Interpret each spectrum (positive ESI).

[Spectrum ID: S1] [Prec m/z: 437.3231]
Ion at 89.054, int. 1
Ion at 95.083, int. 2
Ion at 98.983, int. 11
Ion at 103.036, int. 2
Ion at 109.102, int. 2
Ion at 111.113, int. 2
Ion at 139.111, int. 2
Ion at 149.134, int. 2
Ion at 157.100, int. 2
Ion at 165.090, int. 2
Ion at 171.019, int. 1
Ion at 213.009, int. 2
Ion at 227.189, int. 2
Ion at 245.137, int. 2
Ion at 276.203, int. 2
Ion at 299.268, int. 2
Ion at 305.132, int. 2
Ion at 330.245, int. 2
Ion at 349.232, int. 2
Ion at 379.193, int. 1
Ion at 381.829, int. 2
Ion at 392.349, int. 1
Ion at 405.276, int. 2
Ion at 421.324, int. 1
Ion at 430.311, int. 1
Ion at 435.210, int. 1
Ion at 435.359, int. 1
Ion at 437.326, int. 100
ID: Composition C24H46NaO5+; not identified further. This ion alone may not settle the call. Retention time: 463 s.

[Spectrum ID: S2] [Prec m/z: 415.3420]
Ion at 89.057, int. 11
Ion at 97.099, int. 4
Ion at 119.077, int. 6
Ion at 133.087, int. 5
Ion at 147.118, int. 4
Ion at 161.128, int. 7
Ion at 171.115, int. 7
Ion at 199.151, int. 8
Ion at 235.249, int. 7
Ion at 248.152, int. 8
Ion at 248.246, int. 5
Ion at 254.994, int. 7
Ion at 255.206, int. 4
Ion at 265.155, int. 7
Ion at 265.253, int. 14 <C18H33O+>
Ion at 266.257, int. 7
Ion at 273.224, int. 8
Ion at 295.262, int. 5 <C19H35O2+>
Ion at 298.210, int. 5
Ion at 298.307, int. 4
Ion at 305.846, int. 7
Ion at 307.031, int. 6
Ion at 309.278, int. 100 <C20H37O2+>
Ion at 310.281, int. 9
Ion at 355.277, int. 5
Ion at 396.374, int. 8
Ion at 397.198, int. 6
Ion at 413.374, int. 6
ID: [M+H]+ of C24H46O5; a weak lead is 2-[2-(2-hydroxyethoxy)ethoxy]ethyl (Z)-octadec-9-enoate, CCCCCCCCC=CCCCCCCCC(=O)OCCOCCOCCO or something close to it. Retention time: 463 s.
Possible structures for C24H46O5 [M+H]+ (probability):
2-[2-(2-hydroxyethoxy)ethoxy]ethyl (Z)-octadec-9-enoate, CCCCCCCCC=CCCCCCCCC(=O)OCCOCCOCCO, p=0.68
not listed, p=0.32

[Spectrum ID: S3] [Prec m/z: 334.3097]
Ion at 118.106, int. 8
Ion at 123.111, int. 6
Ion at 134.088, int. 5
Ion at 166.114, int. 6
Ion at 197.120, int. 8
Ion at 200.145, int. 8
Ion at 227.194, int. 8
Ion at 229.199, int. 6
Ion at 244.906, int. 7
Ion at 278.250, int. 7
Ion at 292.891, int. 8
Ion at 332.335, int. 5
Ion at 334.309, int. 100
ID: Composition C22H40NO+; not identified further. A better scan would help confirm this. Retention time: 463 s.

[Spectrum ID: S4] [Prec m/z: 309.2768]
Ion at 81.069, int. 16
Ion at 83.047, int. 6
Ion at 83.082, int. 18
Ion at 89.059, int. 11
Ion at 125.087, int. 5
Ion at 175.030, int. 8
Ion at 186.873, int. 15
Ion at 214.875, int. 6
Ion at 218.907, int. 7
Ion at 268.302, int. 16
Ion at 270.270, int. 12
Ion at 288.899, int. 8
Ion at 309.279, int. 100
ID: Tentative composition C20H37O2+. A better scan would help confirm this. Retention time: 464 s.

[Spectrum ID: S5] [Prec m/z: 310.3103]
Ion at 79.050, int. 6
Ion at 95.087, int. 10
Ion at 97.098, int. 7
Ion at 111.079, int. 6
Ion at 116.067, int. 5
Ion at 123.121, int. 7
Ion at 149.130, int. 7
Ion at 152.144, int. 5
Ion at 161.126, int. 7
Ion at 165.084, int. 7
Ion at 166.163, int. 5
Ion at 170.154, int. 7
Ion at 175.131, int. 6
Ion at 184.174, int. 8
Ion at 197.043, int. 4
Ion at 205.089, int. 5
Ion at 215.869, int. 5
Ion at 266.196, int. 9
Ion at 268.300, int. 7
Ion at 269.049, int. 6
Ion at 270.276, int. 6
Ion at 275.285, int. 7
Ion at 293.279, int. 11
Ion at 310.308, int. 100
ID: Likely formula C20H39NO ([M+H]+, ion C20H40NO+). Retention time: 467 s.

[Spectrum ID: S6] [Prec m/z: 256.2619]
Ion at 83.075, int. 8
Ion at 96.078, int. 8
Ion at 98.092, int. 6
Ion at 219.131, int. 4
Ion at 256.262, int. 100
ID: Tentative composition C16H34NO+. A better scan would help confirm this. Retention time: 468 s.

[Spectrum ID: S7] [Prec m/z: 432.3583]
Ion at 91.054, int. 5 <C7H7+>
Ion at 95.084, int. 13
Ion at 98.979, int. 8
Ion at 121.061, int. 6
Ion at 150.066, int. 13 <C7H8N3O+>
Ion at 151.073, int. 35 <C7H9N3O+•>
Ion at 152.072, int. 7
Ion at 191.108, int. 6
Ion at 192.114, int. 6 <C10H14N3O+>
Ion at 196.007, int. 13
Ion at 217.120, int. 5
Ion at 235.128, int. 9
Ion at 267.013, int. 7
Ion at 275.237, int. 7 <C19H31O+>
Ion at 276.205, int. 8 <C16H26N3O+>
Ion at 279.227, int. 6
Ion at 283.263, int. 33 <C18H35O2+>
Ion at 311.276, int. 7
Ion at 344.336, int. 13
Ion at 357.285, int. 12
Ion at 413.352, int. 5
Ion at 414.271, int. 14
Ion at 414.348, int. 100 <C26H44N3O+ loss of H2O>
Ion at 415.311, int. 5
Ion at 415.363, int. 35
Ion at 430.387, int. 9
ID: Tentative composition C26H46N3O2+. Retention time: 470 s.

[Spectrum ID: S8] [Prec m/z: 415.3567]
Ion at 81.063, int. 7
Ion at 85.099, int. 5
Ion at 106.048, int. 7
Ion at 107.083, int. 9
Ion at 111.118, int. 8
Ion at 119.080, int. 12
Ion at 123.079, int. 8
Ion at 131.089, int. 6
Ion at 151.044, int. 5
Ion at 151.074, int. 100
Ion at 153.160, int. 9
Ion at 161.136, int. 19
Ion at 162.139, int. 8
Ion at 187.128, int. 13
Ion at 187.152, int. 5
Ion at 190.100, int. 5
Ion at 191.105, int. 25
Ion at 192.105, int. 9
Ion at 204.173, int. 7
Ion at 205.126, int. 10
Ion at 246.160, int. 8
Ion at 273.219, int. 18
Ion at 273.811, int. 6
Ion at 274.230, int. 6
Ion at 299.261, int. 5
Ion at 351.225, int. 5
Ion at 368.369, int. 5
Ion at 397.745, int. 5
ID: Tentative composition C28H47O2+. Some main peaks are unassigned, so the spectrum may be mixed. Retention time: 470 s.

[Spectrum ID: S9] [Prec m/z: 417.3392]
Ion at 80.944, int. 7
Ion at 81.063, int. 7
Ion at 119.066, int. 10
Ion at 135.086, int. 11
Ion at 148.117, int. 11
Ion at 150.057, int. 6
Ion at 151.074, int. 100 <C9H11O2+>
Ion at 161.128, int. 28
Ion at 163.074, int. 10
Ion at 175.130, int. 8
Ion at 177.096, int. 12
Ion at 177.132, int. 13
Ion at 179.105, int. 12
Ion at 181.162, int. 9
Ion at 191.107, int. 26 <C12H15O2+>
Ion at 195.205, int. 10
Ion at 273.222, int. 44 <C19H29O+>
Ion at 274.228, int. 8
Ion at 291.232, int. 10 <C19H31O2+>
Ion at 297.271, int. 6
Ion at 309.279, int. 8 <C20H37O2+>
Ion at 311.297, int. 7
Ion at 362.257, int. 5
Ion at 415.231, int. 15
Ion at 415.349, int. 19
Ion at 417.339, int. 38 <precursor>
ID: Composition C27H45O3+; not identified further. A better scan would help confirm this. Retention time: 471 s.
Possible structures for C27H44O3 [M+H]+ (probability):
Tigogenin, CC1CCC2(OC1)OC1CC3C4CCC5CC(O)CCC5(C)C4CCC3(C)C1C2C, p=0.20
CC1CCC2(OC1)OC1CC3C4CCC5CCC(O)CC5(C)C4CCC3(C)C1C2C, p=0.10
CC1=C(CCC(C)CO)OC2CC3C4CCC5CC(O)CCC5(C)C4CCC3(C)C12, p=0.07
CC1CCC2(OC1)OC1CC3C4CCC5CCCCC5(C)C4CC(O)C3(C)C1C2C, p=0.06
CC(C)=CC1OC2CC3C4CCC5CC(O)CCC5(C)C4CCC3(C)C2C(C)C1O, p=0.04
not listed, p=0.53

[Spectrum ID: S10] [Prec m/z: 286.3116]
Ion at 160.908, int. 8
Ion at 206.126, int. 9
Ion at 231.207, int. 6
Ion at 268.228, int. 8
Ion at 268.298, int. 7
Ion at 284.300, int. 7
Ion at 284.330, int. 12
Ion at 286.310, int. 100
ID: Tentative composition C18H40NO+. A better scan would help confirm this. Retention time: 472 s.

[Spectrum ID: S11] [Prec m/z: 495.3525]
Ion at 89.058, int. 18
Ion at 133.083, int. 23
Ion at 177.111, int. 16
Ion at 311.293, int. 100 <C20H39O2+>
Ion at 312.297, int. 29
ID: Tentative composition C24H52N2O6P+. A better scan would help confirm this. Retention time: 473 s.

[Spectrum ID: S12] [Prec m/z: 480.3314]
Ion at 89.057, int. 12
Ion at 117.086, int. 5
Ion at 133.086, int. 14
Ion at 159.080, int. 4 <C11H11O+>
Ion at 171.137, int. 10 <C10H19O2+>
Ion at 177.110, int. 12
Ion at 208.078, int. 5
Ion at 215.179, int. 5 <C16H23+>
Ion at 227.199, int. 13 <C14H27O2+>
Ion at 235.120, int. 5
Ion at 311.293, int. 100 <C20H39O2+>
Ion at 311.748, int. 4
Ion at 312.299, int. 22
Ion at 323.188, int. 4
Ion at 464.384, int. 5
Ion at 477.505, int. 5
ID: Tentative composition C27H46NO6+. Retention time: 474 s.

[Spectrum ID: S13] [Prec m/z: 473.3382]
Ion at 89.057, int. 23
Ion at 131.070, int. 4 <C6H11O3+>
Ion at 133.084, int. 25
Ion at 177.110, int. 15
Ion at 311.293, int. 100 <C20H39O2+>
Ion at 312.297, int. 22
ID: Tentative composition C28H45N2O4+. A better scan would help confirm this. Retention time: 476 s.

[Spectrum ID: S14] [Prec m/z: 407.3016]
Ion at 82.069, int. 5
Ion at 83.085, int. 5 <C6H11+>
Ion at 85.100, int. 8 <C6H13+>
Ion at 89.058, int. 29
Ion at 95.087, int. 7
Ion at 109.085, int. 5
Ion at 114.117, int. 9
Ion at 133.060, int. 4
Ion at 133.088, int. 10
Ion at 134.084, int. 7
Ion at 151.148, int. 8 <C11H19+>
Ion at 177.104, int. 13
Ion at 177.122, int. 11
Ion at 183.166, int. 5
Ion at 199.168, int. 4 <C12H23O2+>
Ion at 227.189, int. 8
Ion at 256.228, int. 6
Ion at 265.161, int. 4
Ion at 267.236, int. 4
Ion at 267.268, int. 11 <C18H35O+>
Ion at 309.176, int. 5
Ion at 311.292, int. 100 <C20H39O2+ loss of CH4O5>
Ion at 312.130, int. 5
Ion at 312.295, int. 13
Ion at 397.237, int. 5
Ion at 405.125, int. 7
Ion at 405.165, int. 5
Ion at 405.267, int. 8
ID: Tentative composition C21H43O7+. A better scan would help confirm this. Retention time: 479 s.

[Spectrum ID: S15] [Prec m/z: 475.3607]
Ion at 133.084, int. 7
Ion at 163.092, int. 5
Ion at 231.190, int. 4
Ion at 283.260, int. 4
Ion at 311.293, int. 100 <C20H39O2+>
Ion at 312.299, int. 21
Ion at 473.309, int. 10
ID: [M+H]+ of C26H50O7; a weak lead is 2-[2-[2-(2-octadecanoyloxyethoxy)ethoxy]ethoxy]acetic acid, CCCCCCCCCCCCCCCCCC(=O)OCCOCCOCCOCC(=O)O or something close to it. Retention time: 480 s.
Possible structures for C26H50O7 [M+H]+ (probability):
2-[2-[2-(2-octadecanoyloxyethoxy)ethoxy]ethoxy]acetic acid, CCCCCCCCCCCCCCCCCC(=O)OCCOCCOCCOCC(=O)O, p=0.66
not listed, p=0.34

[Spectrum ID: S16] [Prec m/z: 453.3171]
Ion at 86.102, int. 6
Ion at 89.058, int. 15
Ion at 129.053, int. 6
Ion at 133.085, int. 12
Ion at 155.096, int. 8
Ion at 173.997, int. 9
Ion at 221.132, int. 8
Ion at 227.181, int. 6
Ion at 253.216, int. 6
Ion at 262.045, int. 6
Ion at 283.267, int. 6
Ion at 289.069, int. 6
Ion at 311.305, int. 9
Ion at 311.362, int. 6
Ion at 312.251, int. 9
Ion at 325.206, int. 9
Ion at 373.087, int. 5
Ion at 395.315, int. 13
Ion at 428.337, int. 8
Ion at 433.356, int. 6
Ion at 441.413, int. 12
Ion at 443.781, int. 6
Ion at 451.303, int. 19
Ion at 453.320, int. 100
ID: Tentative composition C24H46NaO6+. A better scan would help confirm this. Retention time: 481 s.

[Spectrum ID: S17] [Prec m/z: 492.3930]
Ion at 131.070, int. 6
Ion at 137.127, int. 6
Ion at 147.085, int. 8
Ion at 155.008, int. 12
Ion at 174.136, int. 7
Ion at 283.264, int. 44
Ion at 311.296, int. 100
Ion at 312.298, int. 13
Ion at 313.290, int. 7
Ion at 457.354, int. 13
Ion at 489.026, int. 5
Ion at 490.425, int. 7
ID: Tentative composition C26H54NO7+. A better scan would help confirm this. Retention time: 483 s.

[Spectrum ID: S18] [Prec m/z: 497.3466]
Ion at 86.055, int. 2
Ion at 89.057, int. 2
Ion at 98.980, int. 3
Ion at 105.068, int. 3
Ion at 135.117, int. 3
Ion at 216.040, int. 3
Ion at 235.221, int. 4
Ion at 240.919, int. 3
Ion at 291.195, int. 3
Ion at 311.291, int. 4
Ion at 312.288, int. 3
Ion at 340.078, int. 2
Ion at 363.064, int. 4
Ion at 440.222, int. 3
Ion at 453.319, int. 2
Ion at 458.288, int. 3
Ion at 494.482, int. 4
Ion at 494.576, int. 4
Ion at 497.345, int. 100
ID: Tentative composition C28H49O7+. A better scan would help confirm this. Retention time: 484 s.

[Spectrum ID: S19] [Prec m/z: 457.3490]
Ion at 81.067, int. 11
Ion at 89.059, int. 11
Ion at 111.114, int. 7
Ion at 171.006, int. 5
Ion at 184.128, int. 7
Ion at 213.160, int. 7
Ion at 216.026, int. 7
Ion at 216.048, int. 10
Ion at 217.197, int. 7
Ion at 221.135, int. 5
Ion at 227.196, int. 9
Ion at 292.234, int. 7
Ion at 311.292, int. 100 <C20H39O2+>
Ion at 311.344, int. 7
Ion at 312.295, int. 19
Ion at 346.172, int. 5
Ion at 349.177, int. 6
Ion at 364.355, int. 8
Ion at 441.341, int. 6
Ion at 445.725, int. 6
Ion at 454.319, int. 11
Ion at 455.391, int. 10
Ion at 457.352, int. 36 <precursor>
ID: Tentative composition C26H49O6+. A better scan would help confirm this. Retention time: 485 s.

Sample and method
Organism: Homo sapiens
Instrument: maXis
Study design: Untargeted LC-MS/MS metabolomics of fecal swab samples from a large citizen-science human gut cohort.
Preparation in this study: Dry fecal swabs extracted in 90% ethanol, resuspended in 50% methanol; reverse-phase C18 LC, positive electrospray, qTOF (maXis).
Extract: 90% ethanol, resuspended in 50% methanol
Clinical group: unhealthy (not otherwise specified)
Material: feces
Project: AmericanGut3K dataset
MassIVE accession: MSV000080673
